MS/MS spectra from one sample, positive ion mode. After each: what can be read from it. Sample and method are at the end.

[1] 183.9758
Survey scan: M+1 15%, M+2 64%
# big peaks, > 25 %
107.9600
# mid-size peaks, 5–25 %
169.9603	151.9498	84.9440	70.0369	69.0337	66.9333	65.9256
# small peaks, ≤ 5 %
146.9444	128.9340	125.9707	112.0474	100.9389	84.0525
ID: Reads as inorganic or metal-containing ion. Elutes at 7.5 min. Energy setting: 60.

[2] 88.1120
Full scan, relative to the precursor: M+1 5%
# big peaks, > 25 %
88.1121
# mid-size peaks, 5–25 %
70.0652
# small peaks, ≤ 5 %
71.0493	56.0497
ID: Composition C5H14N+; not identified further. Elutes at 7.5 min. Energy setting: 60.

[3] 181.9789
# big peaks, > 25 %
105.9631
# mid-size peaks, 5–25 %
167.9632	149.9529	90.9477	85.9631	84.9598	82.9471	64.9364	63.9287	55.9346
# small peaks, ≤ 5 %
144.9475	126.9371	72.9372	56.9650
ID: Reads as inorganic or metal-containing ion. Elutes at 7.5 min. Energy setting: 60.

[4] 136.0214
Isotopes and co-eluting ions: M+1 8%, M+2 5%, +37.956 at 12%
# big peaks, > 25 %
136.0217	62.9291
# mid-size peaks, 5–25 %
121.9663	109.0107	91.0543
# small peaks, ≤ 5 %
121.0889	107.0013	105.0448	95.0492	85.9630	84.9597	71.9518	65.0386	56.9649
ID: Best ion formula, uncertain: C7H6NS+. Elutes at 7.5 min. Energy setting: 60.

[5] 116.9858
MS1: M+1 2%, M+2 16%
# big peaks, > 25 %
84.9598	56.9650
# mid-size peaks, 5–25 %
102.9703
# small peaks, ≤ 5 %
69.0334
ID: Reads as inorganic or metal-containing ion. Elutes at 7.5 min. Energy setting: 60.

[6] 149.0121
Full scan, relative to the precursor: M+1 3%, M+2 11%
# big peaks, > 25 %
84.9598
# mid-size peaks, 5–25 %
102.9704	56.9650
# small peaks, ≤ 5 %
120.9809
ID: Probably not a sample metabolite as such: calcium adduct ion, CaC3H9O4+. Elutes at 7.5 min. Energy setting: 60.

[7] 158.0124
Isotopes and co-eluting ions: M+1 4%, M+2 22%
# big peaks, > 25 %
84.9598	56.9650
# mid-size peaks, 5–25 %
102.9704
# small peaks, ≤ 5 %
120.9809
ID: Reads as inorganic or metal-containing ion. Elutes at 7.5 min. Energy setting: 60.

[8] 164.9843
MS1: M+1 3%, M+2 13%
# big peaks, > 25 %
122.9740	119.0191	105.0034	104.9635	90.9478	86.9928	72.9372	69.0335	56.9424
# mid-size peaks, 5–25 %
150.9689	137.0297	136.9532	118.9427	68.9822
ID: Reads as inorganic or metal-containing ion. Elutes at 7.5 min. Energy setting: 60.

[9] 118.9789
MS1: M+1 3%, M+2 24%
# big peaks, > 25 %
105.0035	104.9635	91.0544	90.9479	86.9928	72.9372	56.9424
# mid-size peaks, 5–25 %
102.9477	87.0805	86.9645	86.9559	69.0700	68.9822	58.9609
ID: Mass differences fit C2H4 to 90.9479, C2H6O to 72.9372. Elutes at 7.5 min. Energy setting: 60.

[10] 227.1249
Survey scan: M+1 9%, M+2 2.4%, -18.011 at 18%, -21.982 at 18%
# big peaks, > 25 %
227.1257 [precursor]	90.9767
# mid-size peaks, 5–25 %
149.0965 [C10H13O+ (H7NaO3 lost)]	123.0808 [C8H11O+]	121.1015 [C9H13+]	95.0856 [C7H11+]	95.0493 [C6H7O+]	93.0701 [C7H9+]	91.0545 [C7H7+]	81.0700 [C6H9+]	79.0543 [C6H7+]	69.0699 [C5H9+]	67.0542 [C5H7+]	55.0544 [C4H7+]
ID: Best ion formula, uncertain: C10H20NaO4+. Another ion of the same compound would help confirm this. Elutes at 7.5 min. Energy setting: 60.

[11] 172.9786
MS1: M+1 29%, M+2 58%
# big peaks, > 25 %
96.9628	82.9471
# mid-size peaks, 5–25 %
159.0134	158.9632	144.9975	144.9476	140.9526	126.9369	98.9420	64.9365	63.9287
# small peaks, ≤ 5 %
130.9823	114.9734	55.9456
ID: Reads as inorganic or metal-containing ion. Elutes at 7.5 min. Energy setting: 60.

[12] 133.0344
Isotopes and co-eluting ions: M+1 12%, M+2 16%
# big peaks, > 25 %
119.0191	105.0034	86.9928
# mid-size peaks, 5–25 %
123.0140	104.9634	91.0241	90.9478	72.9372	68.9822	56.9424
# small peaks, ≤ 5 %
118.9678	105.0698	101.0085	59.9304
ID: Probably not a sample metabolite as such: magnesium adduct ion, MgC3H9O4+. Elutes at 7.5 min. Energy setting: 60.

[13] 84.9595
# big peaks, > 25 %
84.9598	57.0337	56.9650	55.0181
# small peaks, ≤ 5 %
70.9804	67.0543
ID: Reads as inorganic or metal-containing ion. The spectrum may be mixed. Elutes at 7.5 min. Energy setting: 60.

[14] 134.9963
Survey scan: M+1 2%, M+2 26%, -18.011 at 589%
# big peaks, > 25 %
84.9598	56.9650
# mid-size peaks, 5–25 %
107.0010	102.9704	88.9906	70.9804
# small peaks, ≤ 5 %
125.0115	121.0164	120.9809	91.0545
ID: Probably not a sample metabolite as such: calcium adduct ion, CaC2H7O4+. Elutes at 7.6 min. Energy setting: 60.

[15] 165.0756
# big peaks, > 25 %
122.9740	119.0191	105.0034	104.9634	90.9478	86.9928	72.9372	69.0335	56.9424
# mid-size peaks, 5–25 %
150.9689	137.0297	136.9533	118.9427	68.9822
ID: Likely formula C6H12O5 ([M+H]+, ion C6H13O5+). Some main peaks are unassigned, so the spectrum may be mixed. The spectrum may be mixed. Elutes at 7.6 min. Energy setting: 60.

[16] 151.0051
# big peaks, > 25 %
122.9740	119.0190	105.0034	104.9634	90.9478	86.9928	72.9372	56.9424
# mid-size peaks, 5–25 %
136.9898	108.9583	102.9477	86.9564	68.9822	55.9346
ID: Reads as inorganic or metal-containing ion. The spectrum may be mixed. Elutes at 7.6 min. Energy setting: 60.

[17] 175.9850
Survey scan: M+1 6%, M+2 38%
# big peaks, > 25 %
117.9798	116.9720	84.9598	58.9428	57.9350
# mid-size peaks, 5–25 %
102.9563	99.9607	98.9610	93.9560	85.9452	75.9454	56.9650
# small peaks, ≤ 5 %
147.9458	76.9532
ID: Reads as inorganic or metal-containing ion. Elutes at 7.6 min. Energy setting: 60.

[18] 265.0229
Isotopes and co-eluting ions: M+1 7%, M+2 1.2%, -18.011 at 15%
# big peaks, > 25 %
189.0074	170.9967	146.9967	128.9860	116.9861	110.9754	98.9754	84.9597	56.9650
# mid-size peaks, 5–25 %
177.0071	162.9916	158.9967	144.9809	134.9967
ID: Probably not a sample metabolite as such: calcium adduct ion, CaC7H13O8+. Elutes at 7.6 min. Energy setting: 60.

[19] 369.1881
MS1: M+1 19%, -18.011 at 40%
# big peaks, > 25 %
369.1871 [precursor]	309.2051	223.0948 [C10H16NaO4+]	197.1159 [C9H18NaO3+]	197.0781 [C8H14NaO4+]	179.1043 [C9H16NaO2+]	137.0576 [C6H10NaO2+]	123.0421 [C5H8NaO2+]	81.0700 [C6H9+]
# mid-size peaks, 5–25 %
295.1546 [C16H23O5+ (CH7NaO2 lost)]	254.7603	119.0868	105.0702 [C8H9+]	101.0597 [C5H9O2+]
ID: Likely formula C17H30O7 ([M+Na]+, ion C17H30NaO7+). This scan alone may not settle the call. Elutes at 7.6 min. Energy setting: 60.

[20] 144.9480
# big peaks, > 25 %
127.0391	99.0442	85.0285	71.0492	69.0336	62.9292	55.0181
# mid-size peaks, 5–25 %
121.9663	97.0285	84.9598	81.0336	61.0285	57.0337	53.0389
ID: Reads as inorganic or metal-containing ion. This scan alone may not settle the call. The spectrum may be mixed. Elutes at 7.6 min. Energy setting: 60.

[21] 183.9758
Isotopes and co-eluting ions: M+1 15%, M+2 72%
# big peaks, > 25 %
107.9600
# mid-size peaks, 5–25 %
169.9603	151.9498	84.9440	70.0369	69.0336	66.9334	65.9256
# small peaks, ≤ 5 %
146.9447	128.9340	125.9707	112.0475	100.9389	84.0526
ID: Reads as inorganic or metal-containing ion. Elutes at 7.6 min. Energy setting: 60.

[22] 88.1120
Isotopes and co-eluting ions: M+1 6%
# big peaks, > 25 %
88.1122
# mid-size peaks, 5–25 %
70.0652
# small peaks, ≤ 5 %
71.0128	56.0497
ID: Composition C5H14N+; not identified further. Elutes at 7.6 min. Energy setting: 60.

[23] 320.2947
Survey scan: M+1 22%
# big peaks, > 25 %
320.2953 [precursor]	91.0544 [C7H7+]
# mid-size peaks, 5–25 %
228.2325 [C14H30NO+ (C7H8 lost)]	65.0387 [C5H5+]	58.0653 [C3H8N+]
# small peaks, ≤ 5 %
212.2375
ID: Likely formula C21H38NO ([M]+, ion C21H38NO+). Likely class: Benzene and substituted derivatives. Elutes at 7.6 min. Energy setting: 60.
Chance of each structure for C21H38NO [M]+: benzyl-(2-hydroxydodecyl)-dimethylazanium, CCCCCCCCCCC(O)C[N+](C)(C)Cc1ccccc1, p=0.30 | benzyl-(11-hydroxydodecyl)-dimethylazanium, CC(O)CCCCCCCCCC[N+](C)(C)Cc1ccccc1, p=0.11 | benzyl-(12-hydroxydodecyl)-dimethylazanium, C[N+](C)(CCCCCCCCCCCCO)Cc1ccccc1, p=0.04 | benzyl-(7-hydroxydodecyl)-dimethylazanium, CCCCCC(O)CCCCCC[N+](C)(C)Cc1ccccc1, p=0.04 | none of these, p=0.51

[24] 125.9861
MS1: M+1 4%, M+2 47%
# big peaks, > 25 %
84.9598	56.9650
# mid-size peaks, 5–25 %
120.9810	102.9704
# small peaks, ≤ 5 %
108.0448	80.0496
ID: Probably not a sample metabolite as such: calcium adduct ion, CaC3H4NO2+. Elutes at 7.6 min. Energy setting: 60.

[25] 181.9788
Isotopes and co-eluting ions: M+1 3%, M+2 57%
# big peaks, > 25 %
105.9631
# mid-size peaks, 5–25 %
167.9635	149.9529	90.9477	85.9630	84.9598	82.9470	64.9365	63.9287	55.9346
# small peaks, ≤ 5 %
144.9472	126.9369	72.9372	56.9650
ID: Reads as inorganic or metal-containing ion. Elutes at 7.6 min. Energy setting: 60.

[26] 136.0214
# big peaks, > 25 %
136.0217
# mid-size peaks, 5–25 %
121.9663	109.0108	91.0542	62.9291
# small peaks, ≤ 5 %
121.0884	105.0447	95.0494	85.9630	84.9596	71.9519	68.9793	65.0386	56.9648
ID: Best ion formula, uncertain: C7H6NS+. The spectrum may be mixed. Elutes at 7.6 min. Energy setting: 60.

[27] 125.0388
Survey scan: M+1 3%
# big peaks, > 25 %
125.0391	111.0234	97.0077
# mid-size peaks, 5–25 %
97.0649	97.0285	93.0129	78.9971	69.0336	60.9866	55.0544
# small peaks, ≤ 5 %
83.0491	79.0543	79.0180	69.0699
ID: Probably not a sample metabolite as such: aluminium adduct ion, AlC2H10O4+. Elutes at 7.7 min. Energy setting: 60.

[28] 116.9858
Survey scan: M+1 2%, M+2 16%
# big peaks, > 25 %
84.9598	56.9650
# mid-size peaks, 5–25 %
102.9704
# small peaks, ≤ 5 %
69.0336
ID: Reads as inorganic or metal-containing ion. Elutes at 7.7 min. Energy setting: 60.

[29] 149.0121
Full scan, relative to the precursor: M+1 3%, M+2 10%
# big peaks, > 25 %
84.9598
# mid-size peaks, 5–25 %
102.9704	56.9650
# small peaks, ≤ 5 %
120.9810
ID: Probably not a sample metabolite as such: calcium adduct ion, CaC3H9O4+. Elutes at 7.7 min. Energy setting: 60.

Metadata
Source: Cormus domestica
Acquired on: Thermo Q Exactive Orbitrap
Extract: ethanol:water 4:1
Time: T2 (ripening stage 2)
Material: fruit
Method: positive mode, data-dependent top5 MS2
This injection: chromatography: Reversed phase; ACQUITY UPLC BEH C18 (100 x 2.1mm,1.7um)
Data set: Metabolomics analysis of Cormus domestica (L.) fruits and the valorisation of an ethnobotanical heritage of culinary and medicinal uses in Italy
